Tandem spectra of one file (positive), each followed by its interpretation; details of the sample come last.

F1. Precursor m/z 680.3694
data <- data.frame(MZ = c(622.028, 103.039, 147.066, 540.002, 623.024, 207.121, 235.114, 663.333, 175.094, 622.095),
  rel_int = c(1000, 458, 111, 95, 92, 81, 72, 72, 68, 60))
Low-mass fragments fit 103.039 C4H7O3+. Eluted at 3.5 min.

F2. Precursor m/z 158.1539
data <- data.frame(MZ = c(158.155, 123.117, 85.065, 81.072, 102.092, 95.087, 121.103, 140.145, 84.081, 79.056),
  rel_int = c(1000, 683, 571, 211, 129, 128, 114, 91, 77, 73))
Tentative composition C9H20NO+. This spectrum alone may not be enough to confirm it. Eluted at 0.3 min.
Assigned peaks: m/z 84.081 C5H10N+ (loss of C4H10O) | m/z 85.065 C5H9O+ (loss of C4H11N) | m/z 102.092 C5H12NO+ (loss of C4H8) | m/z 123.117 C9H15+ (loss of H2O + NH3) | m/z 158.155 C9H20NO+ (precursor)
Chance of each structure for C9H19NO [M+H]+: 2,2,6,6-Tetramethyl-4-piperidinol, CC1(C)CC(O)CC(C)(C)N1 0.38 | 6-ethyl-2,2-dimethylpiperidin-4-ol, CCC1CC(O)CC(C)(C)N1 0.04 | other 0.58

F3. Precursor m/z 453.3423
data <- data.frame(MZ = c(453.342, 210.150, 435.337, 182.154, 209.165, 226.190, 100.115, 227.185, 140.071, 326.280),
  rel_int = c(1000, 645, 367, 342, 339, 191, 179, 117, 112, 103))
Tentative composition C24H45N4O4+. Eluted at 3.4 min.

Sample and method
Acquired on: impact
Run type: blank
Method: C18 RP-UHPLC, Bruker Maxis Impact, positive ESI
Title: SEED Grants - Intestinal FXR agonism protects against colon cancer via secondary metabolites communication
